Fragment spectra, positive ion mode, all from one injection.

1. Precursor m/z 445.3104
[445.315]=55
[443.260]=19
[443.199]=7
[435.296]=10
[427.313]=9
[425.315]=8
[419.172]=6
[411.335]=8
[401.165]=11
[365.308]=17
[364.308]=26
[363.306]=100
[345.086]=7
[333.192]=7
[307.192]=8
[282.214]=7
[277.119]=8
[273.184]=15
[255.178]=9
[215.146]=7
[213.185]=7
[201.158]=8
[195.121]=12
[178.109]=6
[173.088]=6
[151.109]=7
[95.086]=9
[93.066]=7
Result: Tentative composition C22H46NaO7+. Another ion of the same compound would help confirm this. RT = 6.0 min

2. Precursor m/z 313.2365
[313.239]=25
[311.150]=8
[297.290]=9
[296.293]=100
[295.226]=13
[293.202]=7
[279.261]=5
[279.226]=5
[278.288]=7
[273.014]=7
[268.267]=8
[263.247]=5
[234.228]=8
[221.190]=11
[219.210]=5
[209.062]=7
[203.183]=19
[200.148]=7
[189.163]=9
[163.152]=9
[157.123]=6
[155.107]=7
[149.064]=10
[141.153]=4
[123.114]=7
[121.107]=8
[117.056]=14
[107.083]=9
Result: Peaks explained: 295.226 C18H31O3+, 221.190 C15H25O+, 219.210 C16H27+, 157.123 C9H17O2+, 155.107 C9H15O2+, 117.056 C5H9O3+. Tentative composition C18H33O4+. Much of the strong signal is not assigned to this ion. RT = 5.9 min

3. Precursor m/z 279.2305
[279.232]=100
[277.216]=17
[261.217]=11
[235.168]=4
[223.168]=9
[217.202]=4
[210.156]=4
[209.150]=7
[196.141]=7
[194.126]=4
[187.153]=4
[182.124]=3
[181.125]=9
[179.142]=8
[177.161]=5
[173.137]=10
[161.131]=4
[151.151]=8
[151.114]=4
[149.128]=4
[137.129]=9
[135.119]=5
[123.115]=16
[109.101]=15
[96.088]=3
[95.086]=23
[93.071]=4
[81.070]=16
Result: Ion formula C18H31O2+; adduct and structure open. This scan alone may not settle the call. RT = 5.9 min

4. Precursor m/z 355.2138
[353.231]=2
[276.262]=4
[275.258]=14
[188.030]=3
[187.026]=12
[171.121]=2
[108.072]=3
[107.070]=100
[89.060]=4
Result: Fragments: 275.258 C16H35O3+, 187.026 C4H11O6S+, 107.070 C4H11O3+. Likely 2-(2-dodecoxyethoxy)ethyl hydrogen sulfate, CCCCCCCCCCCCOCCOCCOS(=O)(=O)O or a close isomer (C16H34O6S, [M+H]+). Likely class: Organic sulfuric acids and derivatives. Estimated probability 0.74. RT = 5.9 min.
Structure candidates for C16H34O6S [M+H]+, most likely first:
  2-(2-dodecoxyethoxy)ethyl hydrogen sulfate, CCCCCCCCCCCCOCCOCCOS(=O)(=O)O: 0.74
  something else: 0.26

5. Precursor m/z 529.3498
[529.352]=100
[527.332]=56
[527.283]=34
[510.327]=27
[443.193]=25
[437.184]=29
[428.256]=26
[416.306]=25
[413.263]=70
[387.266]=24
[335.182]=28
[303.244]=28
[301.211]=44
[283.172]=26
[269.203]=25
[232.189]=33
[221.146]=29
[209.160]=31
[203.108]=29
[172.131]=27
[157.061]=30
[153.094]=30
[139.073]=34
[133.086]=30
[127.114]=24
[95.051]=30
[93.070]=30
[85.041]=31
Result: Fragment formulas: 413.263 C24H38NaO4+, 301.211 C18H30NaO2+. Tentative composition C30H50NaO6+. RT = 5.9 min

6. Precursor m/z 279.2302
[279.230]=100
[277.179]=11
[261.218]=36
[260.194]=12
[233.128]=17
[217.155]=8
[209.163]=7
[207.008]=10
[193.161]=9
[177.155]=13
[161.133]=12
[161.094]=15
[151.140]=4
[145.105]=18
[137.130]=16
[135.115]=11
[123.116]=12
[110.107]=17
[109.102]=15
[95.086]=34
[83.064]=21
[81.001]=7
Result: Fragment formulas: 109.102 C8H13+, 95.086 C7H11+. Ion C18H31O2+, likely [M+H]+ of C18H30O2; structure open. RT = 6.0 min

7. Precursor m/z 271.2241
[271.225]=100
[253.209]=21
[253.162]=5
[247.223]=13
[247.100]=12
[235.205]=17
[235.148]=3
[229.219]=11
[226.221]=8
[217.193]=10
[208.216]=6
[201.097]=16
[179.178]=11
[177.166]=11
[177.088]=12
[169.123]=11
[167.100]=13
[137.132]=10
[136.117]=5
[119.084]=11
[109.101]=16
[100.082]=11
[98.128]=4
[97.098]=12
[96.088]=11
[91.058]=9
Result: Tentative composition C16H31O3+. This scan alone may not settle the call. RT = 6.0 min

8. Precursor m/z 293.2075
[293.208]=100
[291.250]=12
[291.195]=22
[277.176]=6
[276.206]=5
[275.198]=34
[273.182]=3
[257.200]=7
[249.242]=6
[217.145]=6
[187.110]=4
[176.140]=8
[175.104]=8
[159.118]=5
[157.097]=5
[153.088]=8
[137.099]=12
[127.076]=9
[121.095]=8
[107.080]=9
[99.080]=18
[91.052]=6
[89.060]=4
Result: Tentative composition C16H30NaO3+. Another ion of the same compound would help confirm this. Estimated probability 0.87. RT = 5.9 min

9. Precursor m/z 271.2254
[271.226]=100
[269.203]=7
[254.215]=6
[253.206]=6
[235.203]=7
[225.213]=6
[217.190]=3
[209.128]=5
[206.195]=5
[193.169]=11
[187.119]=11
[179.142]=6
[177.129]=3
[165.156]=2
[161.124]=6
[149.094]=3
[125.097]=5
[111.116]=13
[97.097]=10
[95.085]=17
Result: Tentative composition C16H31O3+. This scan alone may not settle the call. RT = 5.9 min

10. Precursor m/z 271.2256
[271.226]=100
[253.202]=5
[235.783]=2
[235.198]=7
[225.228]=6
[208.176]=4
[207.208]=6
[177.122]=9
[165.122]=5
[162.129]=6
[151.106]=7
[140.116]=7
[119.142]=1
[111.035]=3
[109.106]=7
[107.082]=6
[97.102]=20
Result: Tentative composition C16H31O3+. This scan alone may not settle the call. RT = 6.0 min

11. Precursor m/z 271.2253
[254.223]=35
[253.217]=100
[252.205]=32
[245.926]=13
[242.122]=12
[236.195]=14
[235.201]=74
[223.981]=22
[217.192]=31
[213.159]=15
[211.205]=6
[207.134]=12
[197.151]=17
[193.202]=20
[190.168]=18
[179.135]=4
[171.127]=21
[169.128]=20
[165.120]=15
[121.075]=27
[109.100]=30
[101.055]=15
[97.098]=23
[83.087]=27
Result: Fragments: 253.217 C16H29O2+, 211.205 C14H27O+, 109.100 C8H13+. Tentative composition C16H31O3+. RT = 5.9 min

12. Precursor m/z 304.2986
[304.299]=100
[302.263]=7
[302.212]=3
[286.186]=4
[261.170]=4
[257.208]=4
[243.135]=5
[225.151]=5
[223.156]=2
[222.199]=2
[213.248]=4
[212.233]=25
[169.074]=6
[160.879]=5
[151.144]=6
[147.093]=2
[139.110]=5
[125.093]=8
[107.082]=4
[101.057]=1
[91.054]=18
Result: Ion formula C21H38N+; adduct and structure open. RT = 5.9 min

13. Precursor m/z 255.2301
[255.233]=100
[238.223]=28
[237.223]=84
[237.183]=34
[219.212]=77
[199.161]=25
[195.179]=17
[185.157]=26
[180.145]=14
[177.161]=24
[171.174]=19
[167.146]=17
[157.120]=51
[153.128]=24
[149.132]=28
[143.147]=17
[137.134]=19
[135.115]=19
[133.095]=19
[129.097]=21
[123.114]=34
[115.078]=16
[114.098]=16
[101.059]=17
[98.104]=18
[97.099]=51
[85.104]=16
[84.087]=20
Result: Peaks explained: 219.212 C16H27+, 171.174 C11H23O+, 153.128 C10H17O+, 101.059 C5H9O2+. Ion formula C16H31O2+; adduct and structure open. Much of the strong signal is not assigned to this ion. RT = 5.9 min

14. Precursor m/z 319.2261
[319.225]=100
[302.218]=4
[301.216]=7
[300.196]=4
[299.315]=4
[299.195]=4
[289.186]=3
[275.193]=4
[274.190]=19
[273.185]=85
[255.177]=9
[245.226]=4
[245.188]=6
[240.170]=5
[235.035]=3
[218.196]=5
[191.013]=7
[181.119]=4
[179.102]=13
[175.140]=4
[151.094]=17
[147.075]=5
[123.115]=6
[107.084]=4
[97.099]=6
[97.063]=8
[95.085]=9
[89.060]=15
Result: Assigned ions: 301.216 C20H29O2+, 273.185 C18H25O2+, 123.115 C9H15+, 95.085 C7H11+. Ion C20H31O3+, likely [M+H]+ of C20H30O3; structure open. Estimated probability 0.85. RT = 5.9 min.
Structure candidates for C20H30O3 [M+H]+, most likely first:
  ethyl 8-(4-tert-butylphenyl)-8-oxooctanoate, CCOC(=O)CCCCCCC(=O)c1ccc(C(C)(C)C)cc1: 0.14
  ethyl 7-oxo-7-(4-pentylphenyl)heptanoate, CCCCCc1ccc(C(=O)CCCCCC(=O)OCC)cc1: 0.08
  something else: 0.78

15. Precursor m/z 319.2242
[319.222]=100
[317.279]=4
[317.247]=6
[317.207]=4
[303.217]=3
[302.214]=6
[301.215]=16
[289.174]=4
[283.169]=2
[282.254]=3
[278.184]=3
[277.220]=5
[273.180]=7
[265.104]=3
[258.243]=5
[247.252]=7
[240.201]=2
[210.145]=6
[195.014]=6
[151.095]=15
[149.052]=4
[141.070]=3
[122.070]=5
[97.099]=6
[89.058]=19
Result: Precursor loses H2O to 301.215. By mass alone: 89.058 C4H9O2+. Often a marker: 89.058 (polyethylene glycol unit); isomers are possible. RT = 6.0 min

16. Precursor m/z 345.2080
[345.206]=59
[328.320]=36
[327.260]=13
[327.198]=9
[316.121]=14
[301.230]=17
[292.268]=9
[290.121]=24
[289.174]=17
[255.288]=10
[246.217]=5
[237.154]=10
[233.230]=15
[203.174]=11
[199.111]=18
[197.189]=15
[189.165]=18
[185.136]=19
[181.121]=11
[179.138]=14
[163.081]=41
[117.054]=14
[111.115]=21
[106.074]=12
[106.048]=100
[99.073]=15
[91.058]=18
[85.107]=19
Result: Tentative composition C21H29O4+. This scan alone may not settle the call. Much of the strong signal is not assigned to this ion. RT = 5.9 min

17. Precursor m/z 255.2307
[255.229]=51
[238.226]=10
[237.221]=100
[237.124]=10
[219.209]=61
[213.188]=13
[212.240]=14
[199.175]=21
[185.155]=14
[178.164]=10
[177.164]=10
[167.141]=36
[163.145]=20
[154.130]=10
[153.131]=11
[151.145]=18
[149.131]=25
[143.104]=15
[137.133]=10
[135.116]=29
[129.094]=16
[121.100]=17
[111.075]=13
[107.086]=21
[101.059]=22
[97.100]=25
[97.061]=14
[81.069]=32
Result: Precursor loses H2O to 237.221, 2 H2O to 219.209. By mass alone: 137.133 C10H17+, 97.100 C7H13+. RT = 6.0 min

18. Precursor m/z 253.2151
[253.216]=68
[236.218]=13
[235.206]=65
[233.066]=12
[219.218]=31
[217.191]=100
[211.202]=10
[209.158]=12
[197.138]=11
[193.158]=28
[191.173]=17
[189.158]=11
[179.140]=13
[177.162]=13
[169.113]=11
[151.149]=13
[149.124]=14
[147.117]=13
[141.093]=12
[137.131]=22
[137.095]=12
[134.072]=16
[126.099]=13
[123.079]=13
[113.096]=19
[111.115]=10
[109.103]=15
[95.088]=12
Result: Fragment formulas: 235.206 C16H27O+, 193.158 C13H21O+, 151.149 C11H19+, 137.131 C10H17+, 137.095 C9H13O+, 113.096 C7H13O+. Ion formula C16H29O2+; adduct and structure open. RT = 5.9 min

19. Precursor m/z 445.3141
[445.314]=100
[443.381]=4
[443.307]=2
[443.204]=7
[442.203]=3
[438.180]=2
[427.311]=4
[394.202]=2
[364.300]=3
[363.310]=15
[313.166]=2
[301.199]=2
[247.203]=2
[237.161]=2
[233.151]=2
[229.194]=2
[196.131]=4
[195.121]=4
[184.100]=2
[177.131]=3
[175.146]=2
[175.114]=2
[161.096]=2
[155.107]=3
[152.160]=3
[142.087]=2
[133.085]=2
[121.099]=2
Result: Tentative composition C22H46NaO7+. Another ion of the same compound would help confirm this. RT = 6.0 min

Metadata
Sample origin: Homo sapiens
Acquired on: maXis
Preparation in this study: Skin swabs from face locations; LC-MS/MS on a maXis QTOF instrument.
Sample: material: facial skin swab; time: day 1, 0 hours after first use; treatment: Colgate facial cleanser
Project: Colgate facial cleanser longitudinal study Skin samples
Keywords: Facial cleanser, skin, temporal
Repository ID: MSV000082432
